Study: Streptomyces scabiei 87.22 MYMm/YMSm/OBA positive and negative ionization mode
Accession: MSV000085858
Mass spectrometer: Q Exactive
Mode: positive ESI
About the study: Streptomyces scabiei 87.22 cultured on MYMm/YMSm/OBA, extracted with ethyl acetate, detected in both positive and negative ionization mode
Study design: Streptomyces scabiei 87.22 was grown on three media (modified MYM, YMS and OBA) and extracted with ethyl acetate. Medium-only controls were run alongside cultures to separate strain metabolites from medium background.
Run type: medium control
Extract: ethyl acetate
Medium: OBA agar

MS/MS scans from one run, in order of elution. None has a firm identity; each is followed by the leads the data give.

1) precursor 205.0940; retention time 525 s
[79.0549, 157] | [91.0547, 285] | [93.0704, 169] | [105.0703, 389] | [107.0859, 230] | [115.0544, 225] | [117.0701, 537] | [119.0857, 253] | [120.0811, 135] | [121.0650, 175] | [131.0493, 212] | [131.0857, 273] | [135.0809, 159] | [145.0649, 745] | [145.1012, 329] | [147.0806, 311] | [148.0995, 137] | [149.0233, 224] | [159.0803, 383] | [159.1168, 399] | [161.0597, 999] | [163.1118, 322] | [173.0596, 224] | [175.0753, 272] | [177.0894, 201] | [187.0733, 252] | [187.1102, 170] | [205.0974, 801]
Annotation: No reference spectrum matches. No confident formula. By mass alone: 135.0809 C9H11O+, 131.0857 C10H11+, 121.0650 C8H9O+, 120.0811 C8H10N+, 107.0859 C8H11+, 105.0703 C8H9+, 93.0704 C7H9+, 91.0547 C7H7+, 79.0549 C6H7+. Possible markers: 91.0547 (benzyl or tropylium).

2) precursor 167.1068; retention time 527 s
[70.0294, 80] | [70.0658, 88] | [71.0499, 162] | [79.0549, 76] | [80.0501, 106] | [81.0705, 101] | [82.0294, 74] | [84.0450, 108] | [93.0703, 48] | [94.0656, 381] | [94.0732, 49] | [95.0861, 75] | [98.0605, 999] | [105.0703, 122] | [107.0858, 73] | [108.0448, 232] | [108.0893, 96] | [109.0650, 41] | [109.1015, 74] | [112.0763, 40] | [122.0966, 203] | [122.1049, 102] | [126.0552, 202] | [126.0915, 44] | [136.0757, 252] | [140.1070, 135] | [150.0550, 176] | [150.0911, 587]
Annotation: C10H15O2+; most likely C10H14O2 as [M+H]+. No structure assigned. Some main peaks are unassigned, so the spectrum may be mixed.

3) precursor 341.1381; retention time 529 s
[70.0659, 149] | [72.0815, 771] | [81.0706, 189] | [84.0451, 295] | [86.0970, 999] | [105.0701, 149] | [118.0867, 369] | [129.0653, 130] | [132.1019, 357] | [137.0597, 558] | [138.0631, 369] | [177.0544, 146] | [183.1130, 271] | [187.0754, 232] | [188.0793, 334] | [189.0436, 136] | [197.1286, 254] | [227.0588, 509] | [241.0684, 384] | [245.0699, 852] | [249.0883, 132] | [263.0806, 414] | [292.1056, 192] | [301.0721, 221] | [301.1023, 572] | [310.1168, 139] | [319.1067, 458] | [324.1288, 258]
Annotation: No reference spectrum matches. No confident formula. By mass alone: 132.1019 C6H14NO2+, 118.0867 C5H12NO2+, 105.0701 C8H9+, 86.0970 C5H12N+. Possible markers: 86.0970 (leucine or isoleucine immonium).

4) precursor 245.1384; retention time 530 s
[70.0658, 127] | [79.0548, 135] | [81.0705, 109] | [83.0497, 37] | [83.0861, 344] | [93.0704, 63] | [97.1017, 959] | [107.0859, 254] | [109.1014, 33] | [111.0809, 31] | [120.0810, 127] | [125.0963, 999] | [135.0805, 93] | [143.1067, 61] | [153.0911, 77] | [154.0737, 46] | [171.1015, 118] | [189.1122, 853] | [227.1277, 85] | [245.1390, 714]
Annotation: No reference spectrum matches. No confident formula. Mass differences fit C6H10O5 to 83.0861. By mass alone: 171.1015 C9H15O3+, 143.1067 C8H15O2+, 125.0963 C8H13O+, 120.0810 C8H10N+, 107.0859 C8H11+, 97.1017 C7H13+, 93.0704 C7H9+, 83.0861 C6H11+, 81.0705 C6H9+, 79.0548 C6H7+.

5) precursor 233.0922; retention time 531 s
[81.0705, 471] C6H9+ | [91.0547, 686] C7H7+ | [93.0704, 405] C7H9+ | [95.0496, 279] C6H7O+ | [95.0859, 323] | [105.0702, 639] C8H9+ | [107.0860, 326] C8H11+ | [109.0652, 359] C7H9O+ | [119.0858, 348] C9H11+ | [125.0600, 322] C7H9O2+ | [131.0857, 443] C10H11+ | [137.0597, 324] C8H9O2+ | [145.1013, 448] C11H13+ | [147.0552, 508] C8H7N2O+ | [159.1169, 355] | [163.0503, 450] C8H7N2O2+ | [173.0712, 527] C10H9N2O+ | [173.0948, 297] | [173.1320, 301] | [175.1117, 658] | [185.0712, 537] C11H9N2O+ | [187.0877, 724] C11H11N2O+ | [187.1102, 340] | [191.1429, 268] | [205.1216, 297] | [215.0817, 612] C12H11N2O2+ | [215.1405, 304] | [233.0930, 999] C12H13N2O3+ (precursor)
Annotation: Ion formula probably C12H13N2O3+. (p = 0.81)

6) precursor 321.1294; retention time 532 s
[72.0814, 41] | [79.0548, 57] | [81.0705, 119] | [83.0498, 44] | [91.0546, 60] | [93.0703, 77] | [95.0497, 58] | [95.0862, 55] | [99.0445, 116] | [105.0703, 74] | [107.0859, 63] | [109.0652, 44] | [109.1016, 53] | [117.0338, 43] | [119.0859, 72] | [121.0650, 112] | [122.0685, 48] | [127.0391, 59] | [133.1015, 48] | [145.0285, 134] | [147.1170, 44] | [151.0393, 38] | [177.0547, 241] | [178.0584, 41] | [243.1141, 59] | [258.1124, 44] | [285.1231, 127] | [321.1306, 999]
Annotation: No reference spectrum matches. No confident formula. By mass alone: 147.1170 C11H15+, 133.1015 C10H13+, 127.0391 C6H7O3+, 121.0650 C8H9O+, 119.0859 C9H11+, 109.1016 C8H13+, 109.0652 C7H9O+, 107.0859 C8H11+, 105.0703 C8H9+, 99.0445 C5H7O2+, 95.0862 C7H11+, 95.0497 C6H7O+, 93.0703 C7H9+, 91.0546 C7H7+, 83.0498 C5H7O+, 81.0705 C6H9+, 79.0548 C6H7+, 72.0814 C4H10N+. Possible markers: 91.0546 (benzyl or tropylium).

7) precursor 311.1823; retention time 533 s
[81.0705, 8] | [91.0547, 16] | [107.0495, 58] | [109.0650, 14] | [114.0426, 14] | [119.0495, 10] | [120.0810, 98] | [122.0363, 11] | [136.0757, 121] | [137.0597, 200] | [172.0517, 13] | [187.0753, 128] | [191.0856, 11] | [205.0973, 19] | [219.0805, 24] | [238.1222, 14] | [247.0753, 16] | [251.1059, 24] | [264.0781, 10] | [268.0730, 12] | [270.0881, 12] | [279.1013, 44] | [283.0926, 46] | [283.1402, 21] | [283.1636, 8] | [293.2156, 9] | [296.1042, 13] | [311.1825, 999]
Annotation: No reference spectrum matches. No confident formula. By mass alone: 136.0757 C8H10NO+, 109.0650 C7H9O+, 107.0495 C7H7O+, 91.0547 C7H7+. Possible markers: 136.0757 (tyrosine immonium).

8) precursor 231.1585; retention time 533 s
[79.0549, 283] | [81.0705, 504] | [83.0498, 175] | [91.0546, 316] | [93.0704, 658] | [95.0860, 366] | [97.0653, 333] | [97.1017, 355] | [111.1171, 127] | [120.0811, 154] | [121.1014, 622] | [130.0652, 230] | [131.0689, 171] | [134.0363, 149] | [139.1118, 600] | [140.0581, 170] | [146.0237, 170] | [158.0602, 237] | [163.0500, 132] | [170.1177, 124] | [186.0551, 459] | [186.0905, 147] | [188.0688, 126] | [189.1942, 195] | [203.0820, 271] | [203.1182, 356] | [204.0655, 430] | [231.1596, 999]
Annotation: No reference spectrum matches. No confident formula. By mass alone: 170.1177 C9H16NO2+, 139.1118 C9H15O+, 120.0811 C8H10N+, 111.1171 C8H15+, 97.1017 C7H13+, 97.0653 C6H9O+, 95.0860 C7H11+. Possible markers: 120.0811 (phenylalanine immonium).

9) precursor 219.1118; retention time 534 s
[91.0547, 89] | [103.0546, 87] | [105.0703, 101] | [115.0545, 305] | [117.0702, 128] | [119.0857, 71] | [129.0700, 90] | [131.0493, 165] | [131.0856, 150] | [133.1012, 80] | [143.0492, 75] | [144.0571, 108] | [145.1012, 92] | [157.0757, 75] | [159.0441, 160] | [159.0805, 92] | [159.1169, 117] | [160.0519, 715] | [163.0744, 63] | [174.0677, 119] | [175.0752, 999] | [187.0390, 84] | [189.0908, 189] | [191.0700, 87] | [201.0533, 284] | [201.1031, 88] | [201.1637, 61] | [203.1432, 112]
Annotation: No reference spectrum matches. No confident formula. By mass alone: 159.0805 C11H11O+, 145.1012 C11H13+, 133.1012 C10H13+, 131.0856 C10H11+, 129.0700 C10H9+, 119.0857 C9H11+, 117.0702 C9H9+, 115.0545 C9H7+, 105.0703 C8H9+, 103.0546 C8H7+, 91.0547 C7H7+.

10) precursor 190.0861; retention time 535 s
[79.0549, 218] C6H7+ | [81.0341, 487] C5H5O+ | [81.0704, 195] C6H9+ | [84.0813, 298] | [91.0547, 569] C7H7+ | [93.0703, 364] C7H9+ | [105.0703, 583] C8H9+ | [106.0656, 652] C7H8N+ | [107.0859, 524] C8H11+ | [117.0702, 330] C9H9+ | [119.0857, 488] C9H11+ | [120.0810, 887] C8H10N+ | [121.0651, 223] C8H9O+ | [121.1014, 360] | [122.0967, 201] | [131.0856, 703] C10H11+ | [133.1013, 999] | [135.0806, 500] C9H11O+ | [145.1012, 652] | [147.1166, 211] | [148.1121, 214] | [149.0961, 340] | [149.1324, 223] | [161.0710, 274] | [163.0868, 271] | [163.1113, 248] | [168.0558, 200] | [173.1325, 670]
Annotation: C11H12NO2+; most likely C11H11NO2 as [M+H]+. No structure assigned. (p = 0.86)

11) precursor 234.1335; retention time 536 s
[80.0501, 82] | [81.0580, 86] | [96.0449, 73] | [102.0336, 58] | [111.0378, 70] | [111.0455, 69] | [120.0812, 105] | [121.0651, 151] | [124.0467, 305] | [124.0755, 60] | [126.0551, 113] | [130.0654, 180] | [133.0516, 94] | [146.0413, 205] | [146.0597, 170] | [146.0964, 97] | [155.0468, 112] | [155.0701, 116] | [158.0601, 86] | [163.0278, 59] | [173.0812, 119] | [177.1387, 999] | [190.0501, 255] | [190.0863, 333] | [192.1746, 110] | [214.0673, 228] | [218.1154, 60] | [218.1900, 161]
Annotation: Ion formula probably C10H20NO5+. Some main peaks are unassigned, so the spectrum may be mixed.

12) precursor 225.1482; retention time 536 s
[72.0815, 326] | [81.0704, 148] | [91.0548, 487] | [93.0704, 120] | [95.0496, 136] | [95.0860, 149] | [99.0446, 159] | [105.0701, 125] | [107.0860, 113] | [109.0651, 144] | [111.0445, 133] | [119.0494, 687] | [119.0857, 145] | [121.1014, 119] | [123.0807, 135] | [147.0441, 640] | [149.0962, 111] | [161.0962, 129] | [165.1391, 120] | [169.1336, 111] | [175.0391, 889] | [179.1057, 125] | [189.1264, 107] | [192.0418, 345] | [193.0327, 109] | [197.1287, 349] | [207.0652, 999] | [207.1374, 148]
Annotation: Ion formula probably C13H21O3+. This ion alone may not settle the call.

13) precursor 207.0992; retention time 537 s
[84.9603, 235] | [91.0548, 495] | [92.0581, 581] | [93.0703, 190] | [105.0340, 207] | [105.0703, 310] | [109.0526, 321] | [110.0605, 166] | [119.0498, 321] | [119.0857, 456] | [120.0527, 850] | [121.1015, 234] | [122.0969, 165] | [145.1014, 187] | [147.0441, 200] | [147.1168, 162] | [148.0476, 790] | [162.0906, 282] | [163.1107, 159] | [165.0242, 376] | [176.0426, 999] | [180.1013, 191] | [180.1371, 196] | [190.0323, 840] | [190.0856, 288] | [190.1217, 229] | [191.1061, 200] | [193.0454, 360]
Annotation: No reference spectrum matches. No confident formula. Mass differences fit CO2 to 163.1107. By mass alone: 121.1015 C9H13+, 93.0703 C7H9+.

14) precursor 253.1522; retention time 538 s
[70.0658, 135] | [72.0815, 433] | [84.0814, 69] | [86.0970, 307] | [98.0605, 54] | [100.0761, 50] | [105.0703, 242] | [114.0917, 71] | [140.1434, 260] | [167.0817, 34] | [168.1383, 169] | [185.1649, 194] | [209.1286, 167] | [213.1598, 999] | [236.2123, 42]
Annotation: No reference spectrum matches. No confident formula. By mass alone: 168.1383 C10H18NO+, 140.1434 C9H18N+, 114.0917 C6H12NO+, 100.0761 C5H10NO+, 98.0605 C5H8NO+, 86.0970 C5H12N+, 84.0814 C5H10N+. Possible markers: 86.0970 (leucine or isoleucine immonium).

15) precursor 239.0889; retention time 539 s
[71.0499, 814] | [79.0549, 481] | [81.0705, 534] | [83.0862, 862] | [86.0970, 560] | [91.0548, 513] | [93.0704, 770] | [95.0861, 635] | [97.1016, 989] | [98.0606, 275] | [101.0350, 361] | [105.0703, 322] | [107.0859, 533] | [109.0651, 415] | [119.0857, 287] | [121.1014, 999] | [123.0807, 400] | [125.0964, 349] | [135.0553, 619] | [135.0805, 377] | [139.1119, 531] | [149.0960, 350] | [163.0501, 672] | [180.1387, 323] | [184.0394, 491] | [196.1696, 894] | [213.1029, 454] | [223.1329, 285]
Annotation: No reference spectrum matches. No confident formula. By mass alone: 163.0501 C8H7N2O2+, 139.1119 C9H15O+, 135.0553 C7H7N2O+, 125.0964 C8H13O+, 123.0807 C8H11O+, 109.0651 C7H9O+, 107.0859 C8H11+, 101.0350 C3H5N2O2+, 98.0606 C5H8NO+, 97.1016 C7H13+, 95.0861 C7H11+, 93.0704 C7H9+, 83.0862 C6H11+, 79.0549 C6H7+.

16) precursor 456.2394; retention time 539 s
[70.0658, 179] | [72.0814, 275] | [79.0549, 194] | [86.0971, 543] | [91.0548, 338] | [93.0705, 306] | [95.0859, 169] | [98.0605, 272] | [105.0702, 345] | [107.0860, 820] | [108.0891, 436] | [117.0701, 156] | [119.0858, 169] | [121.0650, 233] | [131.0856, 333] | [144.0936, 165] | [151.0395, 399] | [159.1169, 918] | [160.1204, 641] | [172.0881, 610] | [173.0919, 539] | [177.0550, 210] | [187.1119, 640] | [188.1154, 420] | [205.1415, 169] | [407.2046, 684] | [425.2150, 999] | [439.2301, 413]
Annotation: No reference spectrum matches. No confident formula. By mass alone: 159.1169 C12H15+, 131.0856 C10H11+, 121.0650 C8H9O+, 119.0858 C9H11+, 117.0701 C9H9+, 107.0860 C8H11+, 105.0702 C8H9+, 98.0605 C5H8NO+, 95.0859 C7H11+, 93.0705 C7H9+, 91.0548 C7H7+, 86.0971 C5H12N+, 72.0814 C4H10N+. Possible markers: 91.0548 (benzyl or tropylium), 86.0971 (leucine or isoleucine immonium).

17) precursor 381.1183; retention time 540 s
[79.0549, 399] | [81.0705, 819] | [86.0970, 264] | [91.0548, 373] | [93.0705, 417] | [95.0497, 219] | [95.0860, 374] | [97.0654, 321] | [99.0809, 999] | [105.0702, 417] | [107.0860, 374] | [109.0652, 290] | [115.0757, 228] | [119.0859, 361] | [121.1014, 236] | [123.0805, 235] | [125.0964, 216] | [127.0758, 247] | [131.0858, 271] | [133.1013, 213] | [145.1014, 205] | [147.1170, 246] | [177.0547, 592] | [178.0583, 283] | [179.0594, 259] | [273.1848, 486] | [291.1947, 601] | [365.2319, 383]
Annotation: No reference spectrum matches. No confident formula. By mass alone: 147.1170 C11H15+, 145.1014 C11H13+, 133.1013 C10H13+, 131.0858 C10H11+, 127.0758 C7H11O2+, 125.0964 C8H13O+, 123.0805 C8H11O+, 121.1014 C9H13+, 119.0859 C9H11+, 115.0757 C6H11O2+, 109.0652 C7H9O+, 107.0860 C8H11+, 105.0702 C8H9+, 99.0809 C6H11O+, 97.0654 C6H9O+, 95.0860 C7H11+, 95.0497 C6H7O+, 93.0705 C7H9+, 91.0548 C7H7+, 86.0970 C5H12N+, 81.0705 C6H9+. Possible markers: 91.0548 (benzyl or tropylium), 86.0970 (leucine or isoleucine immonium).

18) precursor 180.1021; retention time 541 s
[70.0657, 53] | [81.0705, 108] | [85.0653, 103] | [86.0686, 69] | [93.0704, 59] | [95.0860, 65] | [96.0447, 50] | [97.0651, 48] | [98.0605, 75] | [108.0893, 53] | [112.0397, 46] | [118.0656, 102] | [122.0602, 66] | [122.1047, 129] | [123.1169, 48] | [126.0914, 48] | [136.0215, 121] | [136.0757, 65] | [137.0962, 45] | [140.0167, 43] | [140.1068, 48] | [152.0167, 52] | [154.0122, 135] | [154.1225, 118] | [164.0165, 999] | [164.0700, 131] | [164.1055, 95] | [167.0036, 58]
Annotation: Ion formula probably C10H14NO2+. Some main peaks are unassigned, so the spectrum may be mixed.

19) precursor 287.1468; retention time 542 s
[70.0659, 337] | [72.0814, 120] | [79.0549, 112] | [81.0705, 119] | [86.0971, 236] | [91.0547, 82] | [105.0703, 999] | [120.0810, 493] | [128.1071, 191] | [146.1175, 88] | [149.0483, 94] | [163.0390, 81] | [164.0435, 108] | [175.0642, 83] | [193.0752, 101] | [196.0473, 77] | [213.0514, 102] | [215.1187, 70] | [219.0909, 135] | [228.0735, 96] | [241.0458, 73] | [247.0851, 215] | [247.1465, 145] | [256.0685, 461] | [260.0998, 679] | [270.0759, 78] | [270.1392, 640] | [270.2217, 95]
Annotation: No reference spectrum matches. No confident formula. By mass alone: 146.1175 C7H16NO2+, 128.1071 C7H14NO+, 120.0810 C8H10N+, 105.0703 C8H9+, 91.0547 C7H7+, 86.0971 C5H12N+, 81.0705 C6H9+, 79.0549 C6H7+, 72.0814 C4H10N+. Possible markers: 120.0810 (phenylalanine immonium), 86.0971 (leucine or isoleucine immonium).
